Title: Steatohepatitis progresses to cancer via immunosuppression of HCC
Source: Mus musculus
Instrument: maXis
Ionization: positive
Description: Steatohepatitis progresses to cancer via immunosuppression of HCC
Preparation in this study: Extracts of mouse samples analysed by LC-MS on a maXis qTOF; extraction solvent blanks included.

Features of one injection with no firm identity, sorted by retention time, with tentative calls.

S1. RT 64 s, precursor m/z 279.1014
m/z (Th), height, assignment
150.058, 100, C5H12NO2S+ (loss of C5H7NO3)
120.080, 45, C8H10N+ (loss of C2H9NO5S)
279.104, 43, C10H19N2O5S+ (precursor)
104.053, 33, C4H10NS+ (loss of C6H9NO5)
133.032, 18, C5H9O2S+ (loss of C5H10N2O3)
84.044, 17, C4H6NO+ (loss of C6H13NO4S)
136.075, 16, C8H10NO+ (loss of C2H9NO4S)
262.078, 15, 
166.087, 14, C9H12NO2+ (loss of CH7NO3S)
151.060, 12, 
166.061, 11, 
186.082, 11, 
109.032, 10, C3H9O2S+ (loss of C7H10N2O3)
261.091, 10, C10H17N2O4S+ (loss of H2O)
110.069, 9, 
263.234, 9, 
163.150, 9, 
188.143, 9, 
Identity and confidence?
[M+H]+ of C10H18N2O5S; a weak lead is gamma-Glutamylmethionine, CSCCC(NC(=O)CCC(N)C(=O)O)C(=O)O or something close to it. Estimated probability 0.56.
Possible structures for C10H18N2O5S [M+H]+ (probability): gamma-Glutamylmethionine, CSCCC(NC(=O)CCC(N)C(=O)O)C(=O)O: 0.43; none of these: 0.57

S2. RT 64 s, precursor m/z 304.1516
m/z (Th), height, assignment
201.123, 100, C9H17N2O3+ (loss of C3H5NO3)
187.074, 98, 
159.076, 89, C6H11N2O3+ (loss of C6H11NO3)
304.152, 88, C12H22N3O6+ (precursor)
116.072, 80, C5H10NO2+ (loss of C7H12N2O4)
86.096, 75, C5H12N+
189.086, 75, C7H13N2O4+ (loss of C5H9NO2)
118.085, 67, C5H12NO2+ (loss of C7H10N2O4)
302.170, 63, 
106.052, 59, 
286.141, 55, C12H20N3O5+ (loss of H2O)
173.127, 51, C8H17N2O2+ (loss of C4H5NO4)
285.155, 51, 
215.142, 41, 
169.060, 40, C7H9N2O3+ (loss of C5H13NO3)
157.098, 38, C7H13N2O2+ (loss of C5H9NO4)
156.069, 37, 
143.119, 37, C7H15N2O+ (loss of C5H7NO5)
Annotation?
Ion formula probably C12H22N3O6+. A better scan would help confirm this. Estimated probability 0.72.
Possible structures for C12H21N3O6 [M+H]+ (probability): Asp-Ala-Val, CC(NC(=O)C(N)CC(=O)O)C(=O)NC(C(=O)O)C(C)C: 0.07; Glu-Gly-Val, CC(C)C(NC(=O)CNC(=O)C(N)CCC(=O)O)C(=O)O: 0.05; Ala-Asp-Val, CC(N)C(=O)NC(CC(=O)O)C(=O)NC(C(=O)O)C(C)C: 0.03; none of these: 0.85

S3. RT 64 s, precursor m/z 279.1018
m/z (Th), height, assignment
120.080, 100, C8H10N+ (loss of C2H9NO5S)
150.059, 82, C5H12NO2S+ (loss of C5H7NO3)
279.102, 73, C10H19N2O5S+ (precursor)
136.076, 38, C8H10NO+ (loss of C2H9NO4S)
84.042, 36, 
270.151, 21, 
133.059, 19, C4H9N2O3+ (loss of C6H10O2S)
262.072, 18, C10H16NO5S+ (loss of NH3)
84.081, 17, C5H10N+ (loss of C5H9NO5S)
113.068, 17, 
263.240, 15, 
277.149, 15, 
133.032, 15, C5H9O2S+ (loss of C5H10N2O3)
169.124, 15, 
111.124, 14, 
151.158, 14, 
161.090, 14, 
253.089, 14, 
Which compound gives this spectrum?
Tentatively gamma-Glutamylmethionine, CSCCC(NC(=O)CCC(N)C(=O)O)C(=O)O (C10H18N2O5S, [M+H]+). Likely class: Carboxylic acids and derivatives. A better scan would help confirm this. Estimated probability 0.59.
Possible structures for C10H18N2O5S [M+H]+ (probability): gamma-Glutamylmethionine, CSCCC(NC(=O)CCC(N)C(=O)O)C(=O)O: 0.59; none of these: 0.41

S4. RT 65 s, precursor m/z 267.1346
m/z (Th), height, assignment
137.046, 100, 
120.080, 18, C8H10N+ (loss of C5H9NO4)
152.057, 13, 
136.061, 9, C4H10NO4+ (loss of C9H9N)
110.071, 6, 
267.135, 5, C13H19N2O4+ (precursor)
183.113, 4, 
138.048, 3, 
121.084, 3, 
179.014, 3, 
180.909, 3, 
258.159, 2, 
84.079, 2, 
223.155, 2, 
116.068, 2, 
192.095, 2, 
86.096, 2, 
Annotation?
Ion formula probably C13H19N2O4+. A better scan would help confirm this. Estimated probability 0.73.

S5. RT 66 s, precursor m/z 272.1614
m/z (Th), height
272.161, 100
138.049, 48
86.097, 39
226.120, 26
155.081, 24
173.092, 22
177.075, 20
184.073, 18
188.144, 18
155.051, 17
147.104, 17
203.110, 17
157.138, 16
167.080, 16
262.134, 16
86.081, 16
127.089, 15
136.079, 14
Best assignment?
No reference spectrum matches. No formula scored well. Neutral losses: C2H6O to 226.120. Low-mass fragments fit 86.097 C5H12N+.

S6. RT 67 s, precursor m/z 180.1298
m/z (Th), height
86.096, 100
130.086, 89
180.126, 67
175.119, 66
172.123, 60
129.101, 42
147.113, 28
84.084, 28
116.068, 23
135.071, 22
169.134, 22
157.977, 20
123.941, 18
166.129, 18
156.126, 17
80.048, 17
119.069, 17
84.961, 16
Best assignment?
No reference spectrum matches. No formula scored well. Neutral losses: C2H7N to 135.071.

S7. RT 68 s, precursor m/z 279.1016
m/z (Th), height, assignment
150.060, 100, C5H12NO2S+ (loss of C5H7NO3)
279.104, 49, C10H19N2O5S+ (precursor)
120.081, 41, C8H10N+ (loss of C2H9NO5S)
104.053, 33, C4H10NS+ (loss of C6H9NO5)
130.049, 24, C5H8NO3+ (loss of C5H11NO2S)
85.029, 15, C4H5O2+ (loss of C6H14N2O3S)
263.233, 15, 
201.130, 14, 
243.111, 14, 
151.058, 13, C9H11S+ (loss of CH8N2O5)
121.085, 13, 
106.050, 12, C3H8NO3+ (loss of C7H11NO2S)
152.064, 12, 
84.081, 11, C5H10N+ (loss of C5H9NO5S)
262.071, 11, C10H16NO5S+ (loss of NH3)
109.104, 10, 
187.165, 9, 
245.229, 9, 
What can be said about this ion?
[M+H]+ of C10H18N2O5S; probably gamma-Glutamylmethionine, CSCCC(NC(=O)CCC(N)C(=O)O)C(=O)O or a near isomer. Likely class: Carboxylic acids and derivatives. Estimated probability 0.75.
Possible structures for C10H18N2O5S [M+H]+ (probability): gamma-Glutamylmethionine, CSCCC(NC(=O)CCC(N)C(=O)O)C(=O)O: 0.43; Gaburedin F, CSCCC(NC(=O)NCCCC(=O)O)C(=O)O: 0.05; Glu-Met, CSCCC(NC(=O)C(N)CCC(=O)O)C(=O)O: 0.04; none of these: 0.48

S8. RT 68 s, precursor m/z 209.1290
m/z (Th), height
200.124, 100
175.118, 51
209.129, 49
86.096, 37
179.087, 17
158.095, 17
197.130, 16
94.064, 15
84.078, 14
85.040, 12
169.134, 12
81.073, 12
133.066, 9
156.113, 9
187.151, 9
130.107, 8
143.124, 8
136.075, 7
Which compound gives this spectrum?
Ion formula probably C11H17N2O2+. This ion alone may not settle the call. Much of the strong signal is not assigned to this ion.
